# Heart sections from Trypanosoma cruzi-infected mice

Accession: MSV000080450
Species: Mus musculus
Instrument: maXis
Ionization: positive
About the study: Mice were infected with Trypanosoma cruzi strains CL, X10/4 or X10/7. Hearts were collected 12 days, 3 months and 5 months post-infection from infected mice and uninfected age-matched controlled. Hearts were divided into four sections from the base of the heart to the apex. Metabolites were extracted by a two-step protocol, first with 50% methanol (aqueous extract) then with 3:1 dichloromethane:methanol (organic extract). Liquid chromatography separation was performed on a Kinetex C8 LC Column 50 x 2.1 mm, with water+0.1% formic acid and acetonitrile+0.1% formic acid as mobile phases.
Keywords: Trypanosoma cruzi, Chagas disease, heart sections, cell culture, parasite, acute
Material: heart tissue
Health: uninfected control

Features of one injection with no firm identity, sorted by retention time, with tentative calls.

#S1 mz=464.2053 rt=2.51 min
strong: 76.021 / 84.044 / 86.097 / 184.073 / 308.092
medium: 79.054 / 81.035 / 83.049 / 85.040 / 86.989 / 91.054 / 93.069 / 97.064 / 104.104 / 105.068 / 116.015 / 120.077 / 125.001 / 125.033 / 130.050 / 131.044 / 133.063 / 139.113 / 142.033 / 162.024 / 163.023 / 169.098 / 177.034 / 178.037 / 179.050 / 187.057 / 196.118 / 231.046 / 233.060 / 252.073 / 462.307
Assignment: Low-mass fragments fit 86.097 C5H12N+, 85.040 C3H5N2O+, 84.044 C4H6NO+, 79.054 C6H7+. Tentative formulas, best first: C19H34N3O8S+ (95% of fragment height). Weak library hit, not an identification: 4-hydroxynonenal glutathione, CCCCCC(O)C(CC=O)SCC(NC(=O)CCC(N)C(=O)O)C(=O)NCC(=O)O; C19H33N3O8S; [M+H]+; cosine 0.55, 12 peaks. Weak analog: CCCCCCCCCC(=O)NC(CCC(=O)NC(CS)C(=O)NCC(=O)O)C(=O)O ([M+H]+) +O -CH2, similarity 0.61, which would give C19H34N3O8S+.

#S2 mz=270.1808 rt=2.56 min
strong: 136.087 [C7H10N3+] / 238.156 [C12H20N3O2+ (loss of CH4O)]
medium: 81.071 [C6H9+] / 82.037 / 84.045 [C4H6NO+] / 100.075 [C5H10NO+] / 107.058 / 122.080 [C4H12NO3+] / 125.015 / 131.084 / 137.049 / 137.084 / 141.073 / 143.088 / 145.067 / 149.092 [C5H13N2O3+] / 150.105 / 151.005 / 156.136 / 161.121 / 162.101 / 163.079 / 163.112 [C11H15O+] / 164.045 / 177.086 / 180.147 / 192.147 / 195.092 / 201.096 / 229.086 / 234.113 / 238.040 / 252.160
weak: 82.064 [C5H8N+] / 154.017 / 167.120
Assignment: C13H24N3O3+; most likely C13H23N3O3 as [M+H]+. No structure assigned. This scan alone may not settle the call. (p = 0.78)

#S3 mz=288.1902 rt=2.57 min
strong: 85.028 [C4H5O2+]
medium: 97.066 / 103.056 / 123.046 / 125.094 / 137.046 / 142.126 / 145.062 / 157.076 [C10H9N2+] / 180.141 / 256.168 / 286.201
weak: 83.050 [C5H7O+] / 90.054 [C3H8NO2+] / 91.056 / 98.064 / 100.112 [C6H14N+] / 108.082 [C7H10N+] / 115.056 / 131.087 [C10H11+] / 146.064 / 153.070 [C12H9+] / 158.071 [C9H8N3+] / 166.105 / 168.145 / 181.096 / 197.100 / 225.210 / 231.095 / 254.155 / 255.096 / 257.103 / 270.183 [C13H24N3O3+ (loss of H2O)] / 273.043 / 273.150
Assignment: Ion formula probably C13H26N3O4+. This ion alone may not settle the call. (p = 0.64)

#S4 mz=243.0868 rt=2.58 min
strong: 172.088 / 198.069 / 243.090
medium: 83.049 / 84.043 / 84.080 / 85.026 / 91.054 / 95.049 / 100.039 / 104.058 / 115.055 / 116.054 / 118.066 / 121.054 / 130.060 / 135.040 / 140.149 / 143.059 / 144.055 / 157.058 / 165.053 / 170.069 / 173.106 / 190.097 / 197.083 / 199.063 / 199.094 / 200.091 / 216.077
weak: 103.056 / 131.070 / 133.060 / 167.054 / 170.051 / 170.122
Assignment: Mass differences fit HCN to 216.077. Low-mass fragments fit 115.055 C9H7+, 100.039 C4H6NO2+, 91.054 C7H7+, 84.080 C5H10N+.

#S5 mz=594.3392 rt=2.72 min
strong: 184.074
medium: 86.096 [C5H12N+] / 104.107 [C5H14NO+] / 124.999 [C2H6O4P+]
weak: 87.099 / 91.053 [C7H7+] / 98.984 [H4O4P+] / 185.079 / 592.319
Assignment: Ion formula probably C28H53NO10P+. This scan alone may not settle the call. (p = 0.78)

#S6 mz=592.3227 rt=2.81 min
strong: 86.096 [C5H12N+] / 184.073 [C5H15NO4P+]
medium: 104.107 [C5H14NO+] / 125.000 [C2H6O4P+] / 592.323 [precursor]
weak: 91.054 [C7H7+] / 98.984 [H4O4P+] / 129.053 [C6H9O3+] / 590.310
Assignment: [M+H]+ of C28H50NO10P; a weak lead is 2-(prostaglandin H2)-glycero-3-phosphocholine, CCCCCC(O)C=CC1C2CC(OO2)C1CC=CCCCC(=O)OC(CO)COP(=O)([O-])OCC[N+](C)(C)C or something close to it. (p = 0.51).
Ranked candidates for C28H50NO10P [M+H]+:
2-(prostaglandin H2)-glycero-3-phosphocholine, CCCCCC(O)C=CC1C2CC(OO2)C1CC=CCCCC(=O)OC(CO)COP(=O)([O-])OCC[N+](C)(C)C: 16%
2-(prostaglandin E2)-glycero-3-phosphocholine, CCCCCC(O)C=CC1C(O)CC(=O)C1CC=CCCCC(=O)OC(CO)COP(=O)([O-])OCC[N+](C)(C)C: 12%
other: 72%

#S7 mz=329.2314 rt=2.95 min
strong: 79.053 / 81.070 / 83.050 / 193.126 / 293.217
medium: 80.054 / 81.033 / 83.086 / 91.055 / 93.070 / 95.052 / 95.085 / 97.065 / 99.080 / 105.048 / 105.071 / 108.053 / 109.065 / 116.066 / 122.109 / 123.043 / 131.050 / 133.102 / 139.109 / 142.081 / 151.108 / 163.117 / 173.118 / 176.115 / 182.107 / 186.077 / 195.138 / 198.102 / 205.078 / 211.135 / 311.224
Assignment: Ion formula probably C18H33O5+.

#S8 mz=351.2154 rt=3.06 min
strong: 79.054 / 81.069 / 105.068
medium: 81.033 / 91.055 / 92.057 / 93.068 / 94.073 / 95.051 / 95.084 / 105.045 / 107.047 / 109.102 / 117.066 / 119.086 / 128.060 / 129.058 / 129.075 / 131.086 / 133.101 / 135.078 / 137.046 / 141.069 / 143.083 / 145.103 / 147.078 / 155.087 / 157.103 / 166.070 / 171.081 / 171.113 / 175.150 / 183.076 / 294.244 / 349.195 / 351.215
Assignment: C20H31O5+; most likely C20H30O5 as [M+H]+. No structure assigned.

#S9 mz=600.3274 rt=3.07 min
strong: 184.073 [C5H15NO4P+]
medium: 86.096 [C5H12N+] / 104.107 [C5H14NO+] / 124.999 [C2H6O4P+]
weak: 98.985 [H4O4P+] / 185.075 / 600.330 [precursor]
Assignment: C30H51NO9P+; most likely C30H50NO9P as [M+H]+. No structure assigned. Class: Glycerophospholipids. (p = 0.72)

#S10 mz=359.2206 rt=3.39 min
strong: 79.055 [C6H7+] / 81.070 [C6H9+] / 91.056 / 93.069 [C7H9+] / 105.068
medium: 85.066 / 95.052 / 105.035 [C7H5O+] / 109.100 [C8H13+] / 113.022 [C5H5O3+] / 119.084 [C9H11+] / 121.038 / 123.078 / 126.023 / 128.067 / 129.071 [C10H9+] / 131.086 [C10H11+] / 133.068 / 143.093 / 145.101 [C11H13+] / 151.104 / 157.101 [C12H13+] / 169.099 [C13H13+] / 169.125 / 175.148 [C13H19+] / 184.088 / 189.028 / 189.092 [C12H13O2+] / 193.123 [C12H17O2+] / 195.118 [C15H15+] / 196.091 / 226.089 / 237.089 / 254.250 / 293.213 [C18H29O3+ (loss of C4H2O)] / 357.202
Assignment: Ion formula C22H31O4+; adduct and structure open. This scan alone may not settle the call. (p = 0.97)

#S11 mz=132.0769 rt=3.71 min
strong: 90.055 [C3H8NO2+ (loss of CH2N2)] / 132.077 [precursor]
medium: 86.097 / 87.056 [C3H7N2O+ (loss of CH3NO)]
weak: 87.078 / 106.073 / 114.094
Assignment: Likely Creatine, CN(CC(=O)O)C(=N)N (C4H9N3O2, [M+H]+). Class: Carboxylic acids and derivatives. This scan alone may not settle the call. (p = 0.89).
Ranked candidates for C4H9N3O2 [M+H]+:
Creatine, CN(CC(=O)O)C(=N)N: 89%
other: 11%

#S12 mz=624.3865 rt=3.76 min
strong: 184.073 [C5H15NO4P+]
medium: 86.097 [C5H12N+] / 125.000 [C2H6O4P+] / 622.026
weak: 185.075 / 624.385 [precursor]
Assignment: A weak lead: PC 22:1;O2, C30H58NO10P, [M+H]+. (p = 0.92)

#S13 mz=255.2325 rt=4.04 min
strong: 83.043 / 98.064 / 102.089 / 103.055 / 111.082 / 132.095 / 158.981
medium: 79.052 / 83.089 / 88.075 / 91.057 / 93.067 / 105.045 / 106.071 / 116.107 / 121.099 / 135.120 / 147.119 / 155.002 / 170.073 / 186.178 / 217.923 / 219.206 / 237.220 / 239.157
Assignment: Ion formula probably C16H31O2+. Much of the strong signal is not assigned to this ion.

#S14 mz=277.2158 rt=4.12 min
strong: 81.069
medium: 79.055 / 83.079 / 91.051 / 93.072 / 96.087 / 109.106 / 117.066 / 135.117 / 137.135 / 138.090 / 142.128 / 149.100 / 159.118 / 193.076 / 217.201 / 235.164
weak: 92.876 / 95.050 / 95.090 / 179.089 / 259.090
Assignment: Ion formula probably C18H29O2+. Much of the strong signal is not assigned to this ion.

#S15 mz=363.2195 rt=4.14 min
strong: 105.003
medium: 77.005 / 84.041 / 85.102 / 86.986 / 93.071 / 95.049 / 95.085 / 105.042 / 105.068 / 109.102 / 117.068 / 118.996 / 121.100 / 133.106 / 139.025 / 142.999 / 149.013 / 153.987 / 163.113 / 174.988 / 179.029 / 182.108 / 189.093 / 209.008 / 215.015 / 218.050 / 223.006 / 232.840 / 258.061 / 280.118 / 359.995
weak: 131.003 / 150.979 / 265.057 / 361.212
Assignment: Low-mass fragments fit 109.102 C8H13+, 93.071 C7H9+, 85.102 C6H13+.

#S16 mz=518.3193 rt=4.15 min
strong: 86.096 [C5H12N+] / 104.107 [C5H14NO+] / 125.000 [C2H6O4P+] / 184.073 [C5H15NO4P+]
medium: 459.246 [C23H40O7P+ (loss of C3H9N)]
weak: 81.068 [C6H9+] / 166.063 [C5H13NO3P+] / 185.075 / 258.110 / 313.273 [C19H37O3+] / 460.251
Assignment: C26H49NO7P+; most likely C26H48NO7P as [M+H]+. No structure assigned. Class: Glycerophospholipids. (p = 0.85)
